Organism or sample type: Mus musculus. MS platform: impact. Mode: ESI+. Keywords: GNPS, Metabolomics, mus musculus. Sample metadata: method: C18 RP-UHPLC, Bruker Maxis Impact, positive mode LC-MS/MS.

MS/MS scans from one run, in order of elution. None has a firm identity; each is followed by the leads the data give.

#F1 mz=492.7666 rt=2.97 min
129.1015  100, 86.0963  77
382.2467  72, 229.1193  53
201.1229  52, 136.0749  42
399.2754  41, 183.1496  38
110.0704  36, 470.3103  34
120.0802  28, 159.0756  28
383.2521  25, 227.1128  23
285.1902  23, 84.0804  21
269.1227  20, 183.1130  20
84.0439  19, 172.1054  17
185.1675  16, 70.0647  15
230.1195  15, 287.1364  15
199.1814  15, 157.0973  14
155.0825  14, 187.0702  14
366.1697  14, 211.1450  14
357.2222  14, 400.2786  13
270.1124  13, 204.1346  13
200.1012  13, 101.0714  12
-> Low-mass fragments fit 159.0756 C6H11N2O3+, 110.0704 C5H8N3+, 101.0714 C4H9N2O+, 86.0963 C5H12N+, 84.0804 C5H10N+, 84.0439 C4H6NO+, 70.0647 C4H8N+. Commonly read as 110.0704 (histidine immonium), 86.0963 (leucine or isoleucine immonium), 84.0804 (lysine or pipecolate immonium), though other structures fit.

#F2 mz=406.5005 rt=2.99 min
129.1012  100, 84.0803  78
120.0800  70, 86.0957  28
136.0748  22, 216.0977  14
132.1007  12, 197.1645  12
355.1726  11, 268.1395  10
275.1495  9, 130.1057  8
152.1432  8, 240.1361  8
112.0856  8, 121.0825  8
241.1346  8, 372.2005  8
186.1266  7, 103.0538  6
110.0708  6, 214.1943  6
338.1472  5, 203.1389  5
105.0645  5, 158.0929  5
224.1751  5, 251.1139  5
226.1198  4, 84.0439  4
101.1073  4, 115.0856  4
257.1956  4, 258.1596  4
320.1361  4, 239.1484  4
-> Low-mass fragments fit 152.1432 C10H18N+, 110.0708 C5H8N3+, 103.0538 C8H7+, 86.0957 C5H12N+, 84.0803 C5H10N+. Commonly read as 86.0957 (leucine or isoleucine immonium), 84.0803 (lysine or pipecolate immonium), though other structures fit.

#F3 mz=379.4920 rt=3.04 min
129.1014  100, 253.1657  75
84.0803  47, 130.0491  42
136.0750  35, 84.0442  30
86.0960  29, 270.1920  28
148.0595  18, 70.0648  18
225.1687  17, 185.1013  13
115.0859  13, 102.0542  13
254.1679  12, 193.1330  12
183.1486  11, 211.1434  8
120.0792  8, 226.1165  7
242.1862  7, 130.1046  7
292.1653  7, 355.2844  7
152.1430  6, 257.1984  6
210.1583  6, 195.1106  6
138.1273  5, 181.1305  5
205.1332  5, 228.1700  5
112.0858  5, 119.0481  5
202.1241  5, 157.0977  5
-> Low-mass fragments fit 152.1430 C10H18N+, 138.1273 C9H16N+, 130.0491 C5H8NO3+, 115.0859 C5H11N2O+, 102.0542 C4H8NO2+, 86.0960 C5H12N+, 84.0803 C5H10N+, 84.0442 C4H6NO+, 70.0648 C4H8N+. Commonly read as 86.0960 (leucine or isoleucine immonium), 84.0803 (lysine or pipecolate immonium), 84.0442 (glutamate or glutamine fragment), though other structures fit.

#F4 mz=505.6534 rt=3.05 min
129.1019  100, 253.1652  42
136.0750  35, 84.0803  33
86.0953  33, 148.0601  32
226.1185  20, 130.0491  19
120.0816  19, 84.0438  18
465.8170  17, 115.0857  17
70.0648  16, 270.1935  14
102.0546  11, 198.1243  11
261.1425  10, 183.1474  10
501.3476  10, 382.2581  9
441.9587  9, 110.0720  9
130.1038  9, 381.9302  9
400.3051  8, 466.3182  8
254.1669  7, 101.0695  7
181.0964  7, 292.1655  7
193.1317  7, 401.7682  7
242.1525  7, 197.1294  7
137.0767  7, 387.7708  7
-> Low-mass fragments fit 130.0491 C5H8NO3+, 115.0857 C5H11N2O+, 102.0546 C4H8NO2+, 86.0953 C5H12N+, 84.0803 C5H10N+, 84.0438 C4H6NO+, 70.0648 C4H8N+. Commonly read as 86.0953 (leucine or isoleucine immonium), 84.0803 (lysine or pipecolate immonium), 84.0438 (glutamate or glutamine fragment), though other structures fit.

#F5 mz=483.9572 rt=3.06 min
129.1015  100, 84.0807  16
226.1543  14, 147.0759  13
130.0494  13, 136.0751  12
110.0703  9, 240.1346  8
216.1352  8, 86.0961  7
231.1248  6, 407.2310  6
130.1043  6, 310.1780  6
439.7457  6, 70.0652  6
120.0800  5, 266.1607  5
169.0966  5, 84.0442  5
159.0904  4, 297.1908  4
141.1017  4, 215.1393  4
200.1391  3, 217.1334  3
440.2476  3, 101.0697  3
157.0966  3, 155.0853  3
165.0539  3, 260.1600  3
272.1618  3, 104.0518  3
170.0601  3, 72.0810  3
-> Low-mass fragments fit 147.0759 C5H11N2O3+, 130.0494 C5H8NO3+, 86.0961 C5H12N+, 84.0807 C5H10N+, 70.0652 C4H8N+. Commonly read as 84.0807 (lysine or pipecolate immonium), though other structures fit.

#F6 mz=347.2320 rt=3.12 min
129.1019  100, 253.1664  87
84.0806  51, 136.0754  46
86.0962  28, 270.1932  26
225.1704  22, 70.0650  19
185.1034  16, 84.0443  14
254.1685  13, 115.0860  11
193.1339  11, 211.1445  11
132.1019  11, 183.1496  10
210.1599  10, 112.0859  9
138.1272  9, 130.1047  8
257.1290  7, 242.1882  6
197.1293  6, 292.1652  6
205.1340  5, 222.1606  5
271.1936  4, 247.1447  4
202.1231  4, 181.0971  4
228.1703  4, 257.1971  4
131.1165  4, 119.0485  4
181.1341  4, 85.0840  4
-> Low-mass fragments fit 138.1272 C9H16N+, 115.0860 C5H11N2O+, 86.0962 C5H12N+, 84.0806 C5H10N+, 84.0443 C4H6NO+, 70.0650 C4H8N+. Commonly read as 86.0962 (leucine or isoleucine immonium), 84.0806 (lysine or pipecolate immonium), 70.0650 (proline immonium), though other structures fit.

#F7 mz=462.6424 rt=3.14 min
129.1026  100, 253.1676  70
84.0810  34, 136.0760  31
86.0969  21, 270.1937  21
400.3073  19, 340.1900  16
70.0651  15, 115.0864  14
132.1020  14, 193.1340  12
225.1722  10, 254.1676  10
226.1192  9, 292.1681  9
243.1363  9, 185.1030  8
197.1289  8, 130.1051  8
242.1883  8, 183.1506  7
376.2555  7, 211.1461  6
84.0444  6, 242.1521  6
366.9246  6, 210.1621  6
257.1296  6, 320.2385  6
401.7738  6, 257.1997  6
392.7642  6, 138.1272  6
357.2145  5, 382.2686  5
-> Low-mass fragments fit 138.1272 C9H16N+, 136.0760 C8H10NO+, 132.1020 C6H14NO2+, 129.1026 C6H13N2O+, 115.0864 C5H11N2O+, 86.0969 C5H12N+, 84.0810 C5H10N+, 84.0444 C4H6NO+, 70.0651 C4H8N+. Commonly read as 136.0760 (tyrosine immonium), 86.0969 (leucine or isoleucine immonium), 84.0810 (lysine or pipecolate immonium), though other structures fit.

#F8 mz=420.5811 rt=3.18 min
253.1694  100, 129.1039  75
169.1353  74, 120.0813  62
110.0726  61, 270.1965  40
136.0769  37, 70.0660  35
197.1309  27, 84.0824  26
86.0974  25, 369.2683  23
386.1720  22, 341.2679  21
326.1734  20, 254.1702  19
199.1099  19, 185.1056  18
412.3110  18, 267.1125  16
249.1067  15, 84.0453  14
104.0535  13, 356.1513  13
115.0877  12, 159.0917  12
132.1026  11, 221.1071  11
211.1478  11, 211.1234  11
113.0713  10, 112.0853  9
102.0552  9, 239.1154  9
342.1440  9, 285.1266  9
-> Low-mass fragments fit 132.1026 C6H14NO2+, 113.0713 C5H9N2O+, 102.0552 C4H8NO2+, 70.0660 C4H8N+. Commonly read as 70.0660 (proline immonium), though other structures fit.

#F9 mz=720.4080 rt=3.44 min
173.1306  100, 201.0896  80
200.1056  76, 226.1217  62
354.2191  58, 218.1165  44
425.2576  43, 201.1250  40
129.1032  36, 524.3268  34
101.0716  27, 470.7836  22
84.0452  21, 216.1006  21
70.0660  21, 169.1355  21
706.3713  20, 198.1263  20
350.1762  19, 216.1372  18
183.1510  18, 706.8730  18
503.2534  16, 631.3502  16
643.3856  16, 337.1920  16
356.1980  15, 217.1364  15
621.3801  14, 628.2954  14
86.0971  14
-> Low-mass fragments fit 101.0716 C4H9N2O+, 86.0971 C5H12N+, 84.0452 C4H6NO+, 70.0660 C4H8N+. Commonly read as 84.0452 (glutamate or glutamine fragment), 70.0660 (proline immonium), though other structures fit.

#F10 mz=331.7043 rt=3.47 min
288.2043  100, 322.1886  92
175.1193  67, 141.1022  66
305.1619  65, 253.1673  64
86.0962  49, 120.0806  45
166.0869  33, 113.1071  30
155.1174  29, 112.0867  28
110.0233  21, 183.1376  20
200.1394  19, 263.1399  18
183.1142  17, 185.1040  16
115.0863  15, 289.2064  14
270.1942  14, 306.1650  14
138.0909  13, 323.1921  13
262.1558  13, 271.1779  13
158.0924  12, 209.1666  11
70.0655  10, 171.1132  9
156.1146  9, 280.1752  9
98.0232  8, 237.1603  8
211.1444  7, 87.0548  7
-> Low-mass fragments fit 115.0863 C5H11N2O+, 113.1071 C6H13N2+, 110.0233 C5H4NO2+, 98.0232 C4H4NO2+, 87.0548 C3H7N2O+, 86.0962 C5H12N+, 70.0655 C4H8N+. Commonly read as 86.0962 (leucine or isoleucine immonium), though other structures fit.

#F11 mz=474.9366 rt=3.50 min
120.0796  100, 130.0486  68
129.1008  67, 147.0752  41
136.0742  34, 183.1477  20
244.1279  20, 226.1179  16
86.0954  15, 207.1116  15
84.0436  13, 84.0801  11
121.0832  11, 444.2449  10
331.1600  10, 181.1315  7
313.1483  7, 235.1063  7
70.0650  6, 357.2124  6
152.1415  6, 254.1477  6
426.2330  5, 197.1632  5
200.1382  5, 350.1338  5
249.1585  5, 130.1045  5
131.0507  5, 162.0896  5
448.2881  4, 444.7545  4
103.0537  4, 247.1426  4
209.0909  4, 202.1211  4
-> Low-mass fragments fit 147.0752 C5H11N2O3+, 86.0954 C5H12N+, 84.0801 C5H10N+, 84.0436 C4H6NO+, 70.0650 C4H8N+. Commonly read as 86.0954 (leucine or isoleucine immonium), though other structures fit.

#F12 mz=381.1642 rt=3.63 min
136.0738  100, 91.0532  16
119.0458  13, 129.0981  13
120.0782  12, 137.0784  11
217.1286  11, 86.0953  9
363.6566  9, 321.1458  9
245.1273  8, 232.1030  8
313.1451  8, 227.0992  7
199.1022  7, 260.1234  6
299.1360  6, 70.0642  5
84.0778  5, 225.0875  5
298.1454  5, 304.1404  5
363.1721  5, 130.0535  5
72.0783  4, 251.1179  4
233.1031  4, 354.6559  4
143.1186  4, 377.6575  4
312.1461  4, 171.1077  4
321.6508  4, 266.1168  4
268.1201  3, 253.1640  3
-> Low-mass fragments fit 86.0953 C5H12N+, 70.0642 C4H8N+.

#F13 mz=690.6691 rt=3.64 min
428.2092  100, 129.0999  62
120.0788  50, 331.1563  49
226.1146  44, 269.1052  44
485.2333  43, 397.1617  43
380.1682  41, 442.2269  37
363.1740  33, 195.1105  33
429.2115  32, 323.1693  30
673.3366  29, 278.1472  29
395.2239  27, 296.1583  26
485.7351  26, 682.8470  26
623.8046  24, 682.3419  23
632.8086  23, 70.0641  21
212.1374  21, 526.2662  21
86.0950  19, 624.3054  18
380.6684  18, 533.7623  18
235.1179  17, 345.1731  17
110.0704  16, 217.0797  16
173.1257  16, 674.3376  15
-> Low-mass fragments fit 110.0704 C5H8N3+, 70.0641 C4H8N+. Commonly read as 110.0704 (histidine immonium), 70.0641 (proline immonium), though other structures fit.

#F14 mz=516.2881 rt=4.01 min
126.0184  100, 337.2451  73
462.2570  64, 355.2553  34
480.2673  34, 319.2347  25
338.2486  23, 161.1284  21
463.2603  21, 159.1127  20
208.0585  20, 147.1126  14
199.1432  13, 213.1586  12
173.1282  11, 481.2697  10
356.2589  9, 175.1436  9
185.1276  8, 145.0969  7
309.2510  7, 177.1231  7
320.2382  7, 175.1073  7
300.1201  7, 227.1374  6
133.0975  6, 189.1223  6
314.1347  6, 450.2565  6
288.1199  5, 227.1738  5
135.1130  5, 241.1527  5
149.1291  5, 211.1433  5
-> Low-mass fragments fit 147.1126 C6H15N2O2+, 145.0969 C6H13N2O2+, 126.0184 C5H4NO3+.

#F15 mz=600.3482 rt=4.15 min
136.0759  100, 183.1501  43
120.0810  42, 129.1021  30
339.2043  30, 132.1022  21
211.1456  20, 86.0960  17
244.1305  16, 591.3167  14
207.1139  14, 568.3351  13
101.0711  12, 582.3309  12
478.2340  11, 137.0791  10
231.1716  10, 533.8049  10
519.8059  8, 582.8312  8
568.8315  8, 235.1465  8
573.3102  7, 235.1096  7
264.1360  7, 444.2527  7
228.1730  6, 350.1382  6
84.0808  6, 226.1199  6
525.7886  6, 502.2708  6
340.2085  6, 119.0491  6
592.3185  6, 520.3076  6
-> Low-mass fragments fit 136.0759 C8H10NO+, 132.1022 C6H14NO2+, 101.0711 C4H9N2O+, 86.0960 C5H12N+, 84.0808 C5H10N+. Commonly read as 136.0759 (tyrosine immonium), 86.0960 (leucine or isoleucine immonium), though other structures fit.

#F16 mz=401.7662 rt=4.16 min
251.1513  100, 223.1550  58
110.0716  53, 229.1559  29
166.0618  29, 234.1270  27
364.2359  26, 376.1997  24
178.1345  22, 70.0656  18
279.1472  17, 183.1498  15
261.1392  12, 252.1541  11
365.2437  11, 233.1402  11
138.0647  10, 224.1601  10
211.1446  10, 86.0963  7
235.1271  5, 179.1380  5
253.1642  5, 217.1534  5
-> Low-mass fragments fit 86.0963 C5H12N+, 70.0656 C4H8N+. Commonly read as 70.0656 (proline immonium), though other structures fit.
